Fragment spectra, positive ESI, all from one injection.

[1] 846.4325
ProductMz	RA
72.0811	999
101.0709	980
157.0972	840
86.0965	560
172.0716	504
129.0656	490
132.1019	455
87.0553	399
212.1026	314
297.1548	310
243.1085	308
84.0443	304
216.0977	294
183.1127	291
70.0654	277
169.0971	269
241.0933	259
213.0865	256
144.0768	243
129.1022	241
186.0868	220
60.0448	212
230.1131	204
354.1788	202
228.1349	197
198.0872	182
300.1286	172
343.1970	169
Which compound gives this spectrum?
By mass alone: 129.0656 C5H9N2O2+, 101.0709 C4H9N2O+, 87.0553 C3H7N2O+, 86.0965 C5H12N+, 84.0443 C4H6NO+, 72.0811 C4H10N+, 70.0654 C4H8N+, 60.0448 C2H6NO+. Elutes at 105 s.

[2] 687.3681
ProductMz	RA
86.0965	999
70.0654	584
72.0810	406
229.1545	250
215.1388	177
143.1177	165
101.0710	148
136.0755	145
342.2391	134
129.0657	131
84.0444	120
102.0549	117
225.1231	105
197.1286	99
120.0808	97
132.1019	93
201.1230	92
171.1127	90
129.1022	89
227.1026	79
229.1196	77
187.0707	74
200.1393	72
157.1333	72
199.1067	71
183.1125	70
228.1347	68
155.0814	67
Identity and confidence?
By mass alone: 129.0657 C5H9N2O2+, 102.0549 C4H8NO2+, 101.0710 C4H9N2O+, 86.0965 C5H12N+, 84.0444 C4H6NO+, 72.0810 C4H10N+, 70.0654 C4H8N+. Elutes at 135 s.

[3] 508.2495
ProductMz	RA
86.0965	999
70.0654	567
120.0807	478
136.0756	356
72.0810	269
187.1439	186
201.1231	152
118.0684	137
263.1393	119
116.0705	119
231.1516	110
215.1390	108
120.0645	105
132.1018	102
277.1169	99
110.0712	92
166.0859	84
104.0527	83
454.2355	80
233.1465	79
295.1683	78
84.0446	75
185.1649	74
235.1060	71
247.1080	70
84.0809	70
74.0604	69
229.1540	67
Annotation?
By mass alone: 120.0645 C4H10NO3+, 116.0705 C5H10NO2+, 86.0965 C5H12N+, 84.0809 C5H10N+, 84.0446 C4H6NO+, 74.0604 C3H8NO+, 72.0810 C4H10N+, 70.0654 C4H8N+. Elutes at 155 s.

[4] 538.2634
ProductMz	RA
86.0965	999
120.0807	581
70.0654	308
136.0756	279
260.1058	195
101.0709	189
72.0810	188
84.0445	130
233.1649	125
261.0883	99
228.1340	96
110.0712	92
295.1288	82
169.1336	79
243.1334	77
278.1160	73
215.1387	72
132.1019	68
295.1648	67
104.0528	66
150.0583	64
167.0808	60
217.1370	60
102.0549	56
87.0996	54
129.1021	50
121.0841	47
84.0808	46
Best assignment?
By mass alone: 102.0549 C4H8NO2+, 101.0709 C4H9N2O+, 86.0965 C5H12N+, 84.0445 C4H6NO+, 72.0810 C4H10N+, 70.0654 C4H8N+. Elutes at 148 s.

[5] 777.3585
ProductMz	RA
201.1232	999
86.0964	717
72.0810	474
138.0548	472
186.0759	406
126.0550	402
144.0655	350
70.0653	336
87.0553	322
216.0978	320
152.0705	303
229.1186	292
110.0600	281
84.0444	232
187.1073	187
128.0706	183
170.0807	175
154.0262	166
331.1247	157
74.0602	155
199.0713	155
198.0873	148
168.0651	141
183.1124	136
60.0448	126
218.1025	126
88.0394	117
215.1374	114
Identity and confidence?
By mass alone: 144.0655 C6H10NO3+, 88.0394 C3H6NO2+, 87.0553 C3H7N2O+, 86.0964 C5H12N+, 84.0444 C4H6NO+, 74.0602 C3H8NO+, 72.0810 C4H10N+, 70.0653 C4H8N+, 60.0448 C2H6NO+. Elutes at 113 s.

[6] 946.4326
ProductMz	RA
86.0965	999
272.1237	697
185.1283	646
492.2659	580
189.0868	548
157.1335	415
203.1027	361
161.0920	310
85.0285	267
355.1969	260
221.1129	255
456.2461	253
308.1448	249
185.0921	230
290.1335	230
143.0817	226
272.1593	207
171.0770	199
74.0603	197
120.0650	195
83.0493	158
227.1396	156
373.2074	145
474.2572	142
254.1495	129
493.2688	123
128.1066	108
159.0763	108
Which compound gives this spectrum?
By mass alone: 159.0763 C6H11N2O3+, 120.0650 C4H10NO3+, 86.0965 C5H12N+, 85.0285 C4H5O2+, 74.0603 C3H8NO+. Elutes at 90 s.

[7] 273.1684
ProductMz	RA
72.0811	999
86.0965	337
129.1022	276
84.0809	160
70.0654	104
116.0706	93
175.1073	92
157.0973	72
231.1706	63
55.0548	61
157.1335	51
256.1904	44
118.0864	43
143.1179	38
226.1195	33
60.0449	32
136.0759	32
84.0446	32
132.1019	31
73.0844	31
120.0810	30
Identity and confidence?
By mass alone: 86.0965 C5H12N+, 84.0809 C5H10N+, 72.0811 C4H10N+, 70.0654 C4H8N+, 55.0548 C4H7+. Elutes at 67 s.

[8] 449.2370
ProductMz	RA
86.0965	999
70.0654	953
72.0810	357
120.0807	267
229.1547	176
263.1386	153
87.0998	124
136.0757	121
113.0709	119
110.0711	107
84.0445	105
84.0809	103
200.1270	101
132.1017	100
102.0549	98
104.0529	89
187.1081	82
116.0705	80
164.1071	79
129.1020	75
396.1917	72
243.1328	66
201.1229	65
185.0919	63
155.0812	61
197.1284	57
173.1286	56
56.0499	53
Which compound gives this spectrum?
Best ion formula, uncertain: C22H33N4O6+. Confidence 0.56. Elutes at 135 s.
Assigned peaks: 56.0499 = C3H6N+; 70.0654 = C4H8N+; 72.0810 = C4H10N+; 84.0445 = C4H6NO+; 84.0809 = C5H10N+; 86.0965 = C5H12N+; 102.0549 = C4H8NO2+; 110.0711 = C5H8N3+; 113.0709 = C5H9N2O+; 116.0705 = C5H10NO2+; 132.1017 = C6H14NO2+; 136.0757 = C8H10NO+; 155.0812 = C7H11N2O2+; 164.1071 = C10H14NO+; 173.1286 = C8H17N2O2+; 185.0919 = C8H13N2O3+; 187.1081 = C8H15N2O3+; 197.1284 = C10H17N2O2+; 201.1229 = C9H17N2O3+; 229.1547 = C11H21N2O3+; 243.1328 = C11H19N2O4+; 263.1386 = C14H19N2O3+; 396.1917 = C22H26N3O4+

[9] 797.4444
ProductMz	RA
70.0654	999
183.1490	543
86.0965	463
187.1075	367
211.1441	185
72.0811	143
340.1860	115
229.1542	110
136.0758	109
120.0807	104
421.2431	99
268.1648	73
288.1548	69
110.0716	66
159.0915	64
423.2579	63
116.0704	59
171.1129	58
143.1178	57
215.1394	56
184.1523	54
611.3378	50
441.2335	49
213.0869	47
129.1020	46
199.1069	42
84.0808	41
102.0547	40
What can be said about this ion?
By mass alone: 159.0915 C10H11N2+, 116.0704 C5H10NO2+, 86.0965 C5H12N+, 72.0811 C4H10N+, 70.0654 C4H8N+. Elutes at 151 s.

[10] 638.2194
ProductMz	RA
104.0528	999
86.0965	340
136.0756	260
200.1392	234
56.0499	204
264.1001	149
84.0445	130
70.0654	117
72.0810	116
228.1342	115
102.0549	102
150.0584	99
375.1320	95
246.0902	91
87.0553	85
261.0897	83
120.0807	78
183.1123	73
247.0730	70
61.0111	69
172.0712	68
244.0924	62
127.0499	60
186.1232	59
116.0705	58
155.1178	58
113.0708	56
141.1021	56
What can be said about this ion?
By mass alone: 127.0499 C5H7N2O2+, 116.0705 C5H10NO2+, 113.0708 C5H9N2O+, 102.0549 C4H8NO2+, 87.0553 C3H7N2O+, 86.0965 C5H12N+, 84.0445 C4H6NO+, 72.0810 C4H10N+, 70.0654 C4H8N+, 56.0499 C3H6N+. Elutes at 102 s.

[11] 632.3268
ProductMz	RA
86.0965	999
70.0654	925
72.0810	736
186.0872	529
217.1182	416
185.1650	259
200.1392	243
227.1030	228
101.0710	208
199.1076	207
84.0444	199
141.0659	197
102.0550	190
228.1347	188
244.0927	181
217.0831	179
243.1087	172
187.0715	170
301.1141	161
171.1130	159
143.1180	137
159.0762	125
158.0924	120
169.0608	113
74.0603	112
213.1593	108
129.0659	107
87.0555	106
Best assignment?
By mass alone: 159.0762 C6H11N2O3+, 102.0550 C4H8NO2+, 101.0710 C4H9N2O+, 87.0555 C3H7N2O+, 86.0965 C5H12N+, 84.0444 C4H6NO+, 74.0603 C3H8NO+, 72.0810 C4H10N+, 70.0654 C4H8N+. Elutes at 89 s.

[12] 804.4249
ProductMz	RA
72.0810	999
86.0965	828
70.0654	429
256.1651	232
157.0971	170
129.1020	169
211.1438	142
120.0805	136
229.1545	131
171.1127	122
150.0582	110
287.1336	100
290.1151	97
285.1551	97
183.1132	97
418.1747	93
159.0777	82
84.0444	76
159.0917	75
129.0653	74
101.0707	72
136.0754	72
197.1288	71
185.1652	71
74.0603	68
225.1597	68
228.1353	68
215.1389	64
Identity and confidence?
Best ion formula, uncertain: C37H58N9O11+. The call may need more than this one scan. Confidence 0.59. Elutes at 149 s.
Assigned peaks: 70.0654 = C4H8N+; 72.0810 = C4H10N+; 74.0603 = C3H8NO+; 84.0444 = C4H6NO+; 86.0965 = C5H12N+; 101.0707 = C4H9N2O+; 129.0653 = C5H9N2O2+; 136.0754 = C8H10NO+; 157.0971 = C7H13N2O2+; 159.0917 = C10H11N2+; 171.1127 = C8H15N2O2+; 183.1132 = C9H15N2O2+; 185.1652 = C10H21N2O+; 197.1288 = C10H17N2O2+; 211.1438 = C11H19N2O2+; 215.1389 = C10H19N2O3+; 225.1597 = C12H21N2O2+; 229.1545 = C11H21N2O3+; 256.1651 = C12H22N3O3+

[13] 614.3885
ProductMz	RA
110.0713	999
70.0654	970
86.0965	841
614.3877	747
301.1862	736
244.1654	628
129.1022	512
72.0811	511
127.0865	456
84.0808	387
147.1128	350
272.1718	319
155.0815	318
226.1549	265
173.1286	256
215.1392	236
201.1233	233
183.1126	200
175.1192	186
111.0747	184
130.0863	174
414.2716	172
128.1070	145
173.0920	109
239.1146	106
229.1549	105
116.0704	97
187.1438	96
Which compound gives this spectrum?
C28H52N7O8+; most likely C28H51N7O8 as [M+H]+. No structure assigned. Likely class: Polypeptides. A better scan would help confirm this. Confidence 0.87. Elutes at 94 s.
Assigned peaks: 70.0654 = C4H8N+; 72.0811 = C4H10N+; 84.0808 = C5H10N+; 86.0965 = C5H12N+; 110.0713 = C5H8N3+; 116.0704 = C5H10NO2+; 127.0865 = C6H11N2O+; 128.1070 = C7H14NO+; 130.0863 = C6H12NO2+; 147.1128 = C6H15N2O2+; 155.0815 = C7H11N2O2+; 173.0920 = C7H13N2O3+; 173.1286 = C8H17N2O2+; 175.1192 = C6H15N4O2+; 183.1126 = C9H15N2O2+; 187.1438 = C9H19N2O2+; 201.1233 = C9H17N2O3+; 215.1392 = C10H19N2O3+; 226.1549 = C11H20N3O2+; 229.1549 = C11H21N2O3+; 239.1146 = C10H15N4O3+; 244.1654 = C11H22N3O3+; 272.1718 = C11H22N5O3+; 301.1862 = C13H25N4O4+; 414.2716 = C19H36N5O5+; 614.3877 = C28H52N7O8+ (precursor)
Possible structures for C28H51N7O8 [M+H]+ (probability): CC(C)CC(NC(=O)C(NC(=O)C(N)C(C)C)C(C)O)C(=O)NCC(=O)N1CCCC1C(=O)NC(CCCCN)C(=O)O (in silico) (12%); other (88%)

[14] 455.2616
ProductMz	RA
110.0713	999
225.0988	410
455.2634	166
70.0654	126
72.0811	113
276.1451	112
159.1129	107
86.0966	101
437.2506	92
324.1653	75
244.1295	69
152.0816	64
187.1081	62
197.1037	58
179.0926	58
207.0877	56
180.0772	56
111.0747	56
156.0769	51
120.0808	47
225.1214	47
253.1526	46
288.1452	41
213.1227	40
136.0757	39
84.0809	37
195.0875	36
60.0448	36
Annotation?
Best ion formula, uncertain: C20H35N6O6+. Likely class: Polypeptides. Confidence 0.55. Elutes at 71 s.
Assigned peaks: 70.0654 = C4H8N+; 72.0811 = C4H10N+; 86.0966 = C5H12N+; 110.0713 = C5H8N3+; 152.0816 = C7H10N3O+; 156.0769 = C6H10N3O2+; 159.1129 = C7H15N2O2+; 179.0926 = C8H11N4O+; 180.0772 = C8H10N3O2+; 187.1081 = C8H15N2O3+; 197.1037 = C8H13N4O2+; 207.0877 = C9H11N4O2+; 213.1227 = C10H17N2O3+; 225.0988 = C9H13N4O3+; 244.1295 = C10H18N3O4+; 288.1452 = C13H22NO6+; 324.1653 = C14H22N5O4+; 437.2506 = C20H33N6O5+; 455.2634 = C20H35N6O6+ (precursor)

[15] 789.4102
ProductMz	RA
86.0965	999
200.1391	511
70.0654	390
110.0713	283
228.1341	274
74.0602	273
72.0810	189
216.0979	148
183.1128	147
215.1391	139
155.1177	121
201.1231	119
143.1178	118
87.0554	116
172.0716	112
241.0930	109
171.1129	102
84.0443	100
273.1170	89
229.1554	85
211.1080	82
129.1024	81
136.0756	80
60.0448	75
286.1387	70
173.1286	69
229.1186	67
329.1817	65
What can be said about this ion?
By mass alone: 87.0554 C3H7N2O+, 86.0965 C5H12N+, 84.0443 C4H6NO+, 74.0602 C3H8NO+, 72.0810 C4H10N+, 70.0654 C4H8N+, 60.0448 C2H6NO+. Elutes at 124 s.

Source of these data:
Organism: Mus musculus
Instrument: Q Exactive
Sample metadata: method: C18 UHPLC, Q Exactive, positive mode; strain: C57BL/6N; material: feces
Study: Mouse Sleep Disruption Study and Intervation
